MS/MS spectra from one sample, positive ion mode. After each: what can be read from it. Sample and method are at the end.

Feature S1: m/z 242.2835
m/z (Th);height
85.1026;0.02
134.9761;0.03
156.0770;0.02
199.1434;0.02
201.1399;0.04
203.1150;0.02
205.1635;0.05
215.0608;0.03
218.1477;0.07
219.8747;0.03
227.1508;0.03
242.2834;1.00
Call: Ion formula probably C16H36N+. RT = 7.7 min

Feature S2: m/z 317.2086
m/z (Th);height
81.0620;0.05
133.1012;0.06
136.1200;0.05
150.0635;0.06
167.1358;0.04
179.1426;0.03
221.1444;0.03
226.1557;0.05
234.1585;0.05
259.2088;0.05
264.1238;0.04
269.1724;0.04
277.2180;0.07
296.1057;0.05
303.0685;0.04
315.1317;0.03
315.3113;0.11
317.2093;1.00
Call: Ion formula C18H30NaO3+; adduct and structure open. This ion alone may not settle the call. RT = 7.7 min

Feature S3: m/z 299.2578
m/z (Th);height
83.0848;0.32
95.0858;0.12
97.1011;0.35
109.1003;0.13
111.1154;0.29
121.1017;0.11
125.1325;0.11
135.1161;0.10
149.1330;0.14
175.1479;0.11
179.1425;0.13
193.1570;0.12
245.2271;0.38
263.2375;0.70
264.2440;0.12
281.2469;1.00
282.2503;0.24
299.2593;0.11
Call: Ion formula C18H35O3+; adduct and structure open. RT = 7.7 min.
Peak formulas, by exact mass: 83.0848 C6H11+; 95.0858 C7H11+; 97.1011 C7H13+; 109.1003 C8H13+; 111.1154 C8H15+; 121.1017 C9H13+; 125.1325 C9H17+; 135.1161 C10H15+; 149.1330 C11H17+; 245.2271 C18H29+; 263.2375 C18H31O+; 281.2469 C18H33O2+; 299.2593 precursor

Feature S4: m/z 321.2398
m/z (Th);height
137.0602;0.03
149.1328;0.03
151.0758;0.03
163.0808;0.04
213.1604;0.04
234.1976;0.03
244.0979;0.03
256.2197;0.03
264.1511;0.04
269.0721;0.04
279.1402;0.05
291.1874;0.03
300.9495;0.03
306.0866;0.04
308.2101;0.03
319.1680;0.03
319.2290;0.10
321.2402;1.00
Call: Ion formula probably C20H33O3+. A better scan would help confirm this. RT = 7.7 min

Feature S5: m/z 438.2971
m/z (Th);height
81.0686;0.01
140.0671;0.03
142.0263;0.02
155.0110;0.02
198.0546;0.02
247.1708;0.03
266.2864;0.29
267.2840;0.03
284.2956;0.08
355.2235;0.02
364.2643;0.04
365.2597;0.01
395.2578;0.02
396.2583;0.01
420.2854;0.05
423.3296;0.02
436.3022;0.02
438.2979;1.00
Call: Likely the lipid LPE O-16:1 (C21H44NO6P, [M+H]+). RT = 7.7 min.
Peak formulas, by exact mass: 81.0686 C6H9+; 142.0263 C2H9NO4P+; 266.2864 C18H36N+; 284.2956 C18H38NO+; 355.2235 C16H36O6P+; 364.2643 C18H39NO4P+; 395.2578 C19H40O6P+; 420.2854 C21H43NO5P+; 438.2979 precursor

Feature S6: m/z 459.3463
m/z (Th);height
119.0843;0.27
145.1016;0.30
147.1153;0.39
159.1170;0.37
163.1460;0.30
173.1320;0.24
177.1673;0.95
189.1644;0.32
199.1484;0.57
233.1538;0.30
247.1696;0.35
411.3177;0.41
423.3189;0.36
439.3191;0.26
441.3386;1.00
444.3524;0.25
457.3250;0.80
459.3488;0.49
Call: Ion formula probably C29H47O4+. Much of the strong signal is not assigned to this ion. RT = 7.7 min

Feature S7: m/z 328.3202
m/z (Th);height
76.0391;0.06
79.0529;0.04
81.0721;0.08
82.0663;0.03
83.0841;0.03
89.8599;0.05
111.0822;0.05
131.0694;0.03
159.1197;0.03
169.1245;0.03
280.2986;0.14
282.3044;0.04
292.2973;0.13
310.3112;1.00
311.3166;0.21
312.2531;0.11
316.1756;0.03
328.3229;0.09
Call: Likely formula C20H41NO2 ([M+H]+, ion C20H42NO2+). RT = 7.8 min.
Peak formulas, by exact mass: 76.0391 C2H6NO2+; 79.0529 C6H7+; 280.2986 C19H38N+; 292.2973 C20H38N+; 310.3112 C20H40NO+; 328.3229 precursor

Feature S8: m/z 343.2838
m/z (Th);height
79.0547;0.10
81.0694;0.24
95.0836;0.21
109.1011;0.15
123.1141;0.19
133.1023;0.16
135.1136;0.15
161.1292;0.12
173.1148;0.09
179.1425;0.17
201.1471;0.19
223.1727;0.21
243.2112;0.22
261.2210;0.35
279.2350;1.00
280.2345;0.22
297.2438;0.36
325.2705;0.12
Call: Ion formula probably C20H39O4+. This ion alone may not settle the call. Much of the strong signal is not assigned to this ion. RT = 7.8 min

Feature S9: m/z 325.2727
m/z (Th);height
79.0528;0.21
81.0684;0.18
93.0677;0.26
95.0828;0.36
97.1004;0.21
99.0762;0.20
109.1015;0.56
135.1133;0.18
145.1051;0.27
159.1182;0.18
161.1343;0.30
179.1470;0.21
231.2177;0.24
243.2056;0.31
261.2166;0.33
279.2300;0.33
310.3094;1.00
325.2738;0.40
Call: Ion formula C20H37O3+; adduct and structure open. A better scan would help confirm this. Much of the strong signal is not assigned to this ion. RT = 7.9 min

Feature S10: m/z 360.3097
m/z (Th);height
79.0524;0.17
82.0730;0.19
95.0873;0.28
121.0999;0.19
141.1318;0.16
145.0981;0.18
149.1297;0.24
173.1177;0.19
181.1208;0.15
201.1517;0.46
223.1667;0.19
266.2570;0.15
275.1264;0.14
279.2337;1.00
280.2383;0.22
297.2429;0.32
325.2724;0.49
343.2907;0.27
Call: Ion formula C20H42NO4+; adduct and structure open. A better scan would help confirm this. Much of the strong signal is not assigned to this ion. RT = 7.9 min

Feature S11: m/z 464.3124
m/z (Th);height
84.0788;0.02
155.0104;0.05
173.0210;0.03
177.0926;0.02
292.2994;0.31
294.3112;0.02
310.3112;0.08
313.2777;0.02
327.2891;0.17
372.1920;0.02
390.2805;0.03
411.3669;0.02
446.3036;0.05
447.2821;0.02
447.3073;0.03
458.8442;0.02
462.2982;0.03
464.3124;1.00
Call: Likely the lipid LPE O-18:2 (C23H46NO6P, [M+H]+). RT = 7.9 min.
Peak formulas, by exact mass: 155.0104 C3H8O5P+; 173.0210 C3H10O6P+; 177.0926 C11H13O2+; 292.2994 C20H38N+; 310.3112 C20H40NO+; 327.2891 C20H39O3+; 446.3036 C23H45NO5P+; 447.2821 C23H44O6P+; 464.3124 precursor

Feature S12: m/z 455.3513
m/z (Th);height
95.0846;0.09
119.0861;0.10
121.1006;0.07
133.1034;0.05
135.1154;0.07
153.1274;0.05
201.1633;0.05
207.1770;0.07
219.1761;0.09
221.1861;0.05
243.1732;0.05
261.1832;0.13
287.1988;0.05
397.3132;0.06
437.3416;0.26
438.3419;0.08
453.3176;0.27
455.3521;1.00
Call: Likely formula C30H46O3 ([M+H]+, ion C30H47O3+). Class: Prenol lipids. RT = 7.9 min.
Peak formulas, by exact mass: 95.0846 C7H11+; 119.0861 C9H11+; 121.1006 C9H13+; 135.1154 C10H15+; 153.1274 C10H17O+; 201.1633 C15H21+; 219.1761 C15H23O+; 243.1732 C17H23O+; 261.1832 C17H25O2+; 287.1988 C19H27O2+; 397.3132 C27H41O2+; 437.3416 C30H45O2+; 455.3521 precursor

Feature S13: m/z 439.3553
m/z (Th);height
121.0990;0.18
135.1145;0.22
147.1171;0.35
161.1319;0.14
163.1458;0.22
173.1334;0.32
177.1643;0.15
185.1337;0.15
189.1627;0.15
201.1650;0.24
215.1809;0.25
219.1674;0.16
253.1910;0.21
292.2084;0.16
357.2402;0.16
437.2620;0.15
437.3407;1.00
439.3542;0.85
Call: Ion formula probably C30H47O2+. RT = 8.0 min

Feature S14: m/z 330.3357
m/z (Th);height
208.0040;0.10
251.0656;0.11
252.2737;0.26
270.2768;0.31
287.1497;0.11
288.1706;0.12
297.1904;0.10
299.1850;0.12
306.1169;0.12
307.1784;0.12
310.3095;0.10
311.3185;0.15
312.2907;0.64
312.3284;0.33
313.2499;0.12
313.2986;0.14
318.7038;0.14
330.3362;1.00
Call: Ion formula probably C20H44NO2+. RT = 8.0 min

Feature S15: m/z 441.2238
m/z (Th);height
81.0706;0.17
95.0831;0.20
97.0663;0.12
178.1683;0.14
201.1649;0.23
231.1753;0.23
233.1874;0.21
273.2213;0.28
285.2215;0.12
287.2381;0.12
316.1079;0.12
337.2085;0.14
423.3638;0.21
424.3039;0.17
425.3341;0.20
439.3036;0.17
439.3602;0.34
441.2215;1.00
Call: Ion formula probably C24H34NaO6+. A better scan would help confirm this. RT = 8.0 min

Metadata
Organism: Mus musculus
Mass spectrometer: maXis
Preparation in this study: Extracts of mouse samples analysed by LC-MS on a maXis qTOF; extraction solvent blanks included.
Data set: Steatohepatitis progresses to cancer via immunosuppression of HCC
Keywords: HCC, NAFLD, NASH
